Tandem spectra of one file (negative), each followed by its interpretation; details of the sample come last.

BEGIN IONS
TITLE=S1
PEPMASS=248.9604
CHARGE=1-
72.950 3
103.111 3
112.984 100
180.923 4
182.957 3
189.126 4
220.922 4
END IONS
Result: Reads as inorganic or metal-containing ion. Confidence 0.80. Observed at 569 s.

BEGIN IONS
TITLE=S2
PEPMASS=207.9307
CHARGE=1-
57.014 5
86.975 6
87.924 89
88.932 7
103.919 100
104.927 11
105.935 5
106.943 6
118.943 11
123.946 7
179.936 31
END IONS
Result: Reads as inorganic or metal-containing ion. Confidence 0.80. Observed at 551 s.

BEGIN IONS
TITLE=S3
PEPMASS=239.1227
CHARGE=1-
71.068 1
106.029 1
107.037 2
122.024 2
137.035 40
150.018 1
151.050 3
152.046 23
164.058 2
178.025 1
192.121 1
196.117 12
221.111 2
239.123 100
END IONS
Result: Mass differences fit HNCO to 196.117. Observed at 570 s.

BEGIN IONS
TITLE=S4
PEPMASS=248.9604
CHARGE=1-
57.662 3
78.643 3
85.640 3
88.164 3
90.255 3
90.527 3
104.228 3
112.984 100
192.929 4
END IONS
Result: Reads as salt cluster ion (C4H4O8Na3-). Confidence 0.97. Observed at 535 s.

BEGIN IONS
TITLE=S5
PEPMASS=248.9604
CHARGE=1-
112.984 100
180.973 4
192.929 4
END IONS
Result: Reads as salt cluster ion (C4H4O8Na3-). Confidence 0.97. Observed at 546 s.

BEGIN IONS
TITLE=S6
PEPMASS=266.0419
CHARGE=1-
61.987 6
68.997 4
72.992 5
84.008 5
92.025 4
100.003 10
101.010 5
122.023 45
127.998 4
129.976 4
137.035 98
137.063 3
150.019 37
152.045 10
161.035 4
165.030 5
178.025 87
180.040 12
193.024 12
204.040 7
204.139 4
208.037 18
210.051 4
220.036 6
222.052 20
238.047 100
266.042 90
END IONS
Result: Mass differences fit CO to 238.047, CO2 to 222.052, C3H2O3 to 180.040. Observed at 532 s.

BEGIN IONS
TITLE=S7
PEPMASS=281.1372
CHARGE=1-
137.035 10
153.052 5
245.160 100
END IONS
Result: Mass differences fit HCl to 245.160. Observed at 555 s.

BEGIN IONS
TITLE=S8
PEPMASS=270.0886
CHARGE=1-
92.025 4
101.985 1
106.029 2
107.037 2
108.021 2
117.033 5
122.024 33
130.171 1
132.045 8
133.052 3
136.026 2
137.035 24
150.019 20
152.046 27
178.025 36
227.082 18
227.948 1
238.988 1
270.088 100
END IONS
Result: [M-H]- of C14H13N3O3, probably N'-(4-nitrophenyl)-2-phenylacetohydrazide, O=C(Cc1ccccc1)NNc1ccc([N+](=O)[O-])cc1. Confidence 0.74. Observed at 594 s.
Candidates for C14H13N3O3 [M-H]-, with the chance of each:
  0.74 N'-(4-nitrophenyl)-2-phenylacetohydrazide, O=C(Cc1ccccc1)NNc1ccc([N+](=O)[O-])cc1
  0.26 other
Annotated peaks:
  92.025: C4H2N3-
  106.029: C6H4NO-
  108.021: C4H2N3O-
  117.033: C8H5O- (*C(=O)Cc1ccccc1)
  122.024: C6H4NO2- (*c1ccc([N+](=O)[O-])cc1)
  132.045: C8H6NO- (*NC(=O)Cc1ccccc1)
  137.035: C6H5N2O2- (*Nc1ccc([N+](=O)[O-])cc1)
  150.019: C7H4NO3-
  152.046: C6H6N3O2- (*NNc1ccc([N+](=O)[O-])cc1)
  178.025: C7H4N3O3- (*C(=O)NNc1ccc([N+](=O)[O-])cc1)
  227.082: C13H11N2O2- (HNCO lost)
  270.088: C14H12N3O3- precursor

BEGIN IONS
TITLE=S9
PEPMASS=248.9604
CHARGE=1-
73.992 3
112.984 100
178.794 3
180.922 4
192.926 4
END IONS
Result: Reads as salt cluster ion (C4H4O8Na3-). This scan alone may not settle the call. Confidence 0.95. Observed at 591 s.

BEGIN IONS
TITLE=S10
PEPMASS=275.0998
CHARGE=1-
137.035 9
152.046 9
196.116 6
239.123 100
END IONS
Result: Candidate ion formulas, none certain: C17H17ClF- 0.12. Mass differences fit HCl to 239.123. Observed at 571 s.

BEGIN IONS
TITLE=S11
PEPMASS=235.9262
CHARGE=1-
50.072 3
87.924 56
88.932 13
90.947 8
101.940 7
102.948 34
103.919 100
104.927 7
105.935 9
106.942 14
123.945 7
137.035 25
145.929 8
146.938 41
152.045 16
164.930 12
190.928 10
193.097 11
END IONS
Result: Reads as inorganic or metal-containing ion. Confidence 0.80. Observed at 573 s.

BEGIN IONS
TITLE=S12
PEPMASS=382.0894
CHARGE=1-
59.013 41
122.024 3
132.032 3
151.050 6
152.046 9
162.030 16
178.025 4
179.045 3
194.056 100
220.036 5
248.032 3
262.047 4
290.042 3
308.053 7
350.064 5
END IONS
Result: No annotation. Observed at 537 s.

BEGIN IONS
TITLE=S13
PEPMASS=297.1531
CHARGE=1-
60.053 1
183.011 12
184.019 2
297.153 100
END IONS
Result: C16H25O3S-; most likely C16H26O3S as [M-H]-. No structure assigned. Likely class: Benzene and substituted derivatives. This scan alone may not settle the call. Confidence 0.91. Observed at 586 s.
Candidates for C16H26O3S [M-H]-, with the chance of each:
  0.17 4-decan-3-ylbenzenesulfonic acid, CCCCCCCC(CC)c1ccc(S(=O)(=O)O)cc1
  0.06 4-decan-2-ylbenzenesulfonic acid, CCCCCCCCC(C)c1ccc(S(=O)(=O)O)cc1
  0.04 4-decylbenzenesulfonic acid, CCCCCCCCCCc1ccc(S(=O)(=O)O)cc1
  0.04 4-decan-5-ylbenzenesulfonic acid, CCCCCC(CCCC)c1ccc(S(=O)(=O)O)cc1
  0.03 C10-LAS, CCCCCCC(CCC)c1ccc(S(=O)(=O)O)cc1
  0.66 other
Annotated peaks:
  183.011: C8H7O3S-
  184.019: C8H8O3S-•
  297.153: C16H25O3S- precursor

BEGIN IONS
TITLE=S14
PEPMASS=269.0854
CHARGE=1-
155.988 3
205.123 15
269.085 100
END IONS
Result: [M-H]- of C13H18O4S, probably 4-heptanoylbenzenesulfonic acid, CCCCCCC(=O)c1ccc(S(=O)(=O)O)cc1. Confidence 0.79. Observed at 573 s.
Candidates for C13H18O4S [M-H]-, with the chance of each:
  0.79 4-heptanoylbenzenesulfonic acid, CCCCCCC(=O)c1ccc(S(=O)(=O)O)cc1
  0.21 other
Annotated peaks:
  155.988: C6H4O3S-•
  205.123: C13H17O2- (O2S lost)
  269.085: C13H17O4S- precursor

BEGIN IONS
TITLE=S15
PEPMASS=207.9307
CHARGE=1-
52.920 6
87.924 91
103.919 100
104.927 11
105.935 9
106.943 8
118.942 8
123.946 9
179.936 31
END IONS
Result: Reads as inorganic or metal-containing ion. Confidence 0.80. Observed at 582 s.

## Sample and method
Sample origin: Homo sapiens
MS platform: Thermo Q Exactive HF hybrid Orbitrap
Clinical group: no peanut allergy
Time: infancy
Method: reversed phase C18, negative mode, targeted PRM, derivatized SCFA
Material: stool
Run details: chromatography: Reversed phase; Acquity BEH C18 (150 x 2mm, 1.7um); treatment: control_infant
Title: Stool short chain fatty acid (SCFA) levels in peanut allergy
